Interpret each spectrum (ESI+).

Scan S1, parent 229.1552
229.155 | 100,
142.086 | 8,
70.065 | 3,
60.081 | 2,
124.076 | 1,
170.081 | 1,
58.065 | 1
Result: Likely Tmap, CC(C(=O)N1CCCC1C(=O)[O-])[N+](C)(C)C (C11H21N2O3, [M]+). (p = 0.71). Retention 7.5 min. CE 30.
Peak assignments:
  m/z 229.155 C11H21N2O3+ (precursor)
  m/z 170.081 C8H12NO3+
  m/z 142.086 C7H12NO2+
  m/z 124.076 C7H10NO+
  m/z 70.065 C4H8N+ pyrrolinium (proline/pyrrolidine immonium)
  m/z 60.081 C3H10N+ protonated trimethylamine
  m/z 58.065 C3H8N+
Possible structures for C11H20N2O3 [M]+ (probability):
  Tmap, CC(C(=O)N1CCCC1C(=O)[O-])[N+](C)(C)C 71%
  something else 29%

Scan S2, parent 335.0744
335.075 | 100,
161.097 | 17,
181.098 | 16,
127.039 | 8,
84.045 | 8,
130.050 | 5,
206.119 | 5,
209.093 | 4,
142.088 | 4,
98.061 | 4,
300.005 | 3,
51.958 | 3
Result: The ion is C11H20KO9+. Another ion of the same compound would help confirm this. Retention 7.5 min. CE 30.

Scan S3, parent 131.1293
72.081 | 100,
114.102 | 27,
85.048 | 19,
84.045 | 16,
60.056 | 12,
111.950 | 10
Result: [M+H]+ of C5H14N4; probably Agmatine, N=C(N)NCCCCN or a near isomer. (p = 0.82). Retention 7.5 min. CE 30.
Peak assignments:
  m/z 114.102 C5H12N3+
  m/z 72.081 C4H10N+
Possible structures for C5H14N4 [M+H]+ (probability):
  Agmatine, N=C(N)NCCCCN 45%
  something else 55%

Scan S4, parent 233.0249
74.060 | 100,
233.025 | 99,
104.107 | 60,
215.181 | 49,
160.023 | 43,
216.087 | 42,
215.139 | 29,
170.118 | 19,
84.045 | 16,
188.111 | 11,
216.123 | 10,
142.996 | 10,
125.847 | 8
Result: No confident formula. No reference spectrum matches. Retention 7.5 min. CE 30.

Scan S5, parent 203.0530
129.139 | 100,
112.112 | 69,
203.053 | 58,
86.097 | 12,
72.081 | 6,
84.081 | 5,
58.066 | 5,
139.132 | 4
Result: No confident formula. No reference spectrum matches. The spectrum may be mixed. Retention 7.5 min. CE 30.

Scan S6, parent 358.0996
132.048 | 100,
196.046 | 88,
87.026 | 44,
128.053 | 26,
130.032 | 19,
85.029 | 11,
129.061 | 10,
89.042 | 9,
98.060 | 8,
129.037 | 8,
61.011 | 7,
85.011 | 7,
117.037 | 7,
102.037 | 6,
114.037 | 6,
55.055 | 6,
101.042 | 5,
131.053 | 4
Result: [M+H]+ of C12H23NO7S2; a weak lead is CS(=O)CCCCC(=NO)SC1OC(CO)C(O)C(O)C1O or something close to it. Class: Organooxygen compounds. (p = 0.54). Retention 7.6 min. CE 30.
Peak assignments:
  m/z 196.046 C6H14NO2S2+
  m/z 132.048 C5H10NOS+
  m/z 131.053 C6H11OS+
  m/z 130.032 C5H8NOS+
  m/z 129.037 C6H9OS+
  m/z 128.053 C6H10NS+
  m/z 117.037 C5H9OS+
  m/z 114.037 C5H8NS+
  m/z 102.037 C4H8NS+
  m/z 101.042 C5H9S+
  m/z 98.060 C5H8NO+
  m/z 89.042 C4H9S+
  m/z 87.026 C4H7S+
  m/z 85.029 C4H5O2+
  m/z 85.011 C4H5S+
  m/z 61.011 C2H5S+
  m/z 55.055 C4H7+
Possible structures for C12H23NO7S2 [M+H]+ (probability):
  CS(=O)CCCCC(=NO)SC1OC(CO)C(O)C(O)C1O 40%
  something else 60%

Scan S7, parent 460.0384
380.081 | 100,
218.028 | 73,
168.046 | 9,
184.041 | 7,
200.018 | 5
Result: Likely Glucoraphanin, C[S+]([O-])CCCCC(=NOS(=O)(=O)O)SC1OC(CO)C(O)C(O)C1O (C12H23NO10S3, [M+Na]+). Class: Organooxygen compounds. (p = 0.82). Retention 7.6 min. CE 30.
Peak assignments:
  m/z 380.081 C12H23NNaO7S2+
Possible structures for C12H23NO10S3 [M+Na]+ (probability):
  Glucoraphanin, C[S+]([O-])CCCCC(=NOS(=O)(=O)O)SC1OC(CO)C(O)C(O)C1O 82%
  something else 18%

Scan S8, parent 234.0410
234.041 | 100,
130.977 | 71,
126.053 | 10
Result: Tentative composition C6H13NNaO5S+. (p = 0.65). Retention 7.6 min. CE 30.
Peak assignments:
  m/z 234.041 C6H13NNaO5S+ (precursor)
  m/z 130.977 C2H4NaO3S+
  m/z 126.053 C4H9NNaO2+
Possible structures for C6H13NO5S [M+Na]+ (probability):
  C[N+](C)(CCS(=O)(=O)O)CC(=O)[O-] (in silico) 15%
  something else 85%

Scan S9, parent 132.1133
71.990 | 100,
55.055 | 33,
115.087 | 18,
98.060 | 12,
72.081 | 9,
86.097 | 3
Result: Likely formula C5H13N3O ([M+H]+, ion C5H14N3O+). The spectrum may be mixed. Retention 7.6 min. CE 30.

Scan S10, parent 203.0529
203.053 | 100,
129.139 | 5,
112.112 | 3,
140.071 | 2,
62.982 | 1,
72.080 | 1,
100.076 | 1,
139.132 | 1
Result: Tentative composition C6H12NaO6+. A better scan would help confirm this. Retention 7.6 min. CE 30.

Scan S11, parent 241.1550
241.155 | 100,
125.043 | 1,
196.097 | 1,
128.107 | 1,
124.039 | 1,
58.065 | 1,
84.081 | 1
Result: Tentative composition C12H21N2O3+. (p = 0.57). Retention 7.6 min. CE 30.
Peak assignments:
  m/z 241.155 C12H21N2O3+ (precursor)
  m/z 196.097 C10H14NO3+
  m/z 128.107 C7H14NO+
  m/z 124.039 C6H6NO2+
  m/z 84.081 C5H10N+
  m/z 58.065 C3H8N+

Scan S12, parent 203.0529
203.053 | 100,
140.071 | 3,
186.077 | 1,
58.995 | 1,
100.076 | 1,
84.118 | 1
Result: Tentative composition C6H12NaO6+. A better scan would help confirm this. Retention 7.7 min. CE 30.

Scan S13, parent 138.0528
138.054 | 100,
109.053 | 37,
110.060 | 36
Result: The ion is C5H9NNaO2+. Another ion of the same compound would help confirm this. Retention 7.7 min. CE 30.

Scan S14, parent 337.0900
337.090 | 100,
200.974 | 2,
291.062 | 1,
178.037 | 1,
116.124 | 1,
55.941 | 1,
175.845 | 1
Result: The ion is C11H22KO9+. Another ion of the same compound would help confirm this. Retention 7.7 min. CE 30.

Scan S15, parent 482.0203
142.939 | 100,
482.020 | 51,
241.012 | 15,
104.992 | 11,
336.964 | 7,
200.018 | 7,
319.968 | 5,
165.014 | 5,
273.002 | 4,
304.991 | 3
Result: No confident formula. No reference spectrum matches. Retention 7.7 min. CE 30.

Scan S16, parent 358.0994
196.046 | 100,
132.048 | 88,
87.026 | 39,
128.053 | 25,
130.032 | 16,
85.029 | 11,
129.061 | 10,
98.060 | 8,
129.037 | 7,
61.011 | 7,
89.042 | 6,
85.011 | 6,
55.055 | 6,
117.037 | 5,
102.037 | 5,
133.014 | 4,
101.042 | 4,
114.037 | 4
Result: [M+H]+ of C12H23NO7S2; a weak lead is CS(=O)CCCCC(=NO)SC1OC(CO)C(O)C(O)C1O or something close to it. (p = 0.54). Retention 7.7 min. CE 30.
Peak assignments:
  m/z 196.046 C6H14NO2S2+
  m/z 133.014 C5H9S2+
  m/z 132.048 C5H10NOS+
  m/z 130.032 C5H8NOS+
  m/z 129.037 C6H9OS+
  m/z 128.053 C6H10NS+
  m/z 117.037 C5H9OS+
  m/z 114.037 C5H8NS+
  m/z 102.037 C4H8NS+
  m/z 101.042 C5H9S+
  m/z 98.060 C5H8NO+
  m/z 89.042 C4H9S+
  m/z 87.026 C4H7S+
  m/z 85.029 C4H5O2+
  m/z 85.011 C4H5S+
  m/z 61.011 C2H5S+
  m/z 55.055 C4H7+
Possible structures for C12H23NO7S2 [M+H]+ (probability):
  CS(=O)CCCCC(=NO)SC1OC(CO)C(O)C(O)C1O 40%
  something else 60%

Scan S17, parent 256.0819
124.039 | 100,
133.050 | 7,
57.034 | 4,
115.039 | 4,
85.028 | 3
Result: Likely ribosylnicotinic acid, O=C([O-])c1ccc[n+](C2OC(CO)C(O)C2O)c1 (C11H14NO6, [M]+). (p = 0.83). Retention 7.7 min. CE 30.
Peak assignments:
  m/z 133.050 C5H9O4+ from *C1OC(CO)C(O)C1O
  m/z 124.039 C6H6NO2+ from *[n+]1cccc(C(=O)[O-])c1
Possible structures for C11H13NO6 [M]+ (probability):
  ribosylnicotinic acid, O=C([O-])c1ccc[n+](C2OC(CO)C(O)C2O)c1 83%
  something else 17%

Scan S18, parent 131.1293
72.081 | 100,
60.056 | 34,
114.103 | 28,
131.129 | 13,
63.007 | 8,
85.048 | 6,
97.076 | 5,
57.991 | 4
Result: [M+H]+ of C5H14N4; probably Agmatine, N=C(N)NCCCCN or a near isomer. (p = 0.81). Retention 7.7 min. CE 30.
Peak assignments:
  m/z 131.129 C5H15N4+ (precursor)
  m/z 114.103 C5H12N3+
  m/z 72.081 C4H10N+
Possible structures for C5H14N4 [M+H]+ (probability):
  Agmatine, N=C(N)NCCCCN 44%
  something else 56%

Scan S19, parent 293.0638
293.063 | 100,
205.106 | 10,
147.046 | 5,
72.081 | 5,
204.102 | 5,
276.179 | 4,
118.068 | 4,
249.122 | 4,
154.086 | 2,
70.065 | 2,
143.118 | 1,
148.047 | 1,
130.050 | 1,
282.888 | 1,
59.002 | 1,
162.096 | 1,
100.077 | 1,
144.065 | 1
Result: Low-mass fragments fit 130.050 C5H8NO3+, 72.081 C4H10N+, 70.065 C4H8N+. Often a marker: 70.065 (proline immonium); isomers are possible. No confident formula. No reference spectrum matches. Retention 7.8 min. CE 30.

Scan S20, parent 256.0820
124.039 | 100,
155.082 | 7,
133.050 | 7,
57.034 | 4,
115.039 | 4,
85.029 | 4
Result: Tentatively ribosylnicotinic acid, O=C([O-])c1ccc[n+](C2OC(CO)C(O)C2O)c1 (C11H13NO6, [M+H]+). (p = 0.69). Retention 7.8 min. CE 30.
Peak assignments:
  m/z 133.050 C5H9O4+
  m/z 124.039 C6H6NO2+
  m/z 115.039 C5H7O3+
  m/z 57.034 C3H5O+
Possible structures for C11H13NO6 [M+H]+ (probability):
  ribosylnicotinic acid, O=C([O-])c1ccc[n+](C2OC(CO)C(O)C2O)c1 69%
  O=C([O-])c1ccc[n+](C2OCC(O)C(O)C2O)c1 6%
  something else 25%

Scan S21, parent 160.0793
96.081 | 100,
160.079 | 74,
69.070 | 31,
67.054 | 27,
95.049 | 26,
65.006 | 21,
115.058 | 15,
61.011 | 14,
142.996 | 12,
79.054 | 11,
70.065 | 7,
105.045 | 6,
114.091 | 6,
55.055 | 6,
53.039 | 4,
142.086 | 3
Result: Tentatively 6-methylsulfinylhexanenitrile, C[S+]([O-])CCCCCC#N (C7H13NOS, [M+H]+). (p = 0.50). Retention 7.8 min. CE 30.
Peak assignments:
  m/z 160.079 C7H14NOS+ (precursor)
  m/z 115.058 C6H11S+
  m/z 114.091 C6H12NO+
  m/z 96.081 C6H10N+
  m/z 95.049 C6H7O+
  m/z 79.054 C6H7+
  m/z 70.065 C4H8N+
  m/z 69.070 C5H9+
  m/z 67.054 C5H7+
  m/z 65.006 CH5OS+
  m/z 61.011 C2H5S+
  m/z 55.055 C4H7+
Possible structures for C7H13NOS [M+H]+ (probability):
  6-methylsulfinylhexanenitrile, C[S+]([O-])CCCCCC#N 50%
  6-(methylthio)hexanenitrile oxide, CSCCCCCC#[N+][O-] 7%
  something else 43%

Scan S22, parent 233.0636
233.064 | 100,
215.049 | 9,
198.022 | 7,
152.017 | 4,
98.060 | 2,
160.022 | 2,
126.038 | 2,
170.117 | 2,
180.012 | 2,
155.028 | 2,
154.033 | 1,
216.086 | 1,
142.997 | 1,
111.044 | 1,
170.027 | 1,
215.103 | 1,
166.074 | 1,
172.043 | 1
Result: The ion is C7H14NaO7+. Another ion of the same compound would help confirm this. Retention 7.8 min. CE 30.

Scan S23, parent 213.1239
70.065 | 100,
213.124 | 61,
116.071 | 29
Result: [M+H]+ of C10H16N2O3; probably Pro-Pro, O=C(O)C1CCCN1C(=O)C1CCCN1 or a near isomer. (p = 0.74). Retention 7.8 min. CE 30.
Peak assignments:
  m/z 213.124 C10H17N2O3+ (precursor)
  m/z 116.071 C5H10NO2+
  m/z 70.065 C4H8N+
Possible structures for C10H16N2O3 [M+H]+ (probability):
  Pro-Pro, O=C(O)C1CCCN1C(=O)C1CCCN1 74%
  something else 26%

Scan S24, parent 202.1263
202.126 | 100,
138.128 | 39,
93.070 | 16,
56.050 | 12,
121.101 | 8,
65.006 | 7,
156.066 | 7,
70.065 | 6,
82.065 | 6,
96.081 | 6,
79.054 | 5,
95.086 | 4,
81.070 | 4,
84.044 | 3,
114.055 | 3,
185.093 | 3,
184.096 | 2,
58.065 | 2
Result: Likely 9-methanesulfinylnonanenitrile, C[S+]([O-])CCCCCCCCC#N (C10H19NOS, [M+H]+). Class: Sulfoxides. (p = 0.75). Retention 7.8 min. CE 30.
Peak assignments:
  m/z 202.126 C10H20NOS+ (precursor)
  m/z 138.128 C9H16N+ from *CCCCCCCCC#N
  m/z 121.101 C9H13+
  m/z 96.081 C6H10N+ from *CCCCCC#N
  m/z 95.086 C7H11+
  m/z 93.070 C7H9+
  m/z 84.044 C4H6NO+
  m/z 82.065 C5H8N+ from *CCCCC#N
  m/z 81.070 C6H9+
  m/z 79.054 C6H7+
  m/z 70.065 C4H8N+ from *CCCC#N
  m/z 65.006 CH5OS+
  m/z 58.065 C3H8N+
  m/z 56.050 C3H6N+
Possible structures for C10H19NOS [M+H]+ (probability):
  9-methanesulfinylnonanenitrile, C[S+]([O-])CCCCCCCCC#N 75%
  something else 25%

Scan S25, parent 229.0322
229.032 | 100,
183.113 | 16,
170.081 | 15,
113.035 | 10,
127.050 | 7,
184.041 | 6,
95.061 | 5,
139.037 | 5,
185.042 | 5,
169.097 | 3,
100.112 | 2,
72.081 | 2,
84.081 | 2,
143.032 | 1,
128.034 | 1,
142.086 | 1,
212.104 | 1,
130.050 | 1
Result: Likely formula C7H10O7 ([M+Na]+, ion C7H10NaO7+). Retention 7.8 min. CE 30.

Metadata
Species: Arabidopsis thaliana
Acquired on: Thermo Q Exactive HF hybrid Orbitrap
Method: HILIC amide, positive mode
Material: plant tissue
Data set: Arabidopsis Nit1 knockout metabolomics
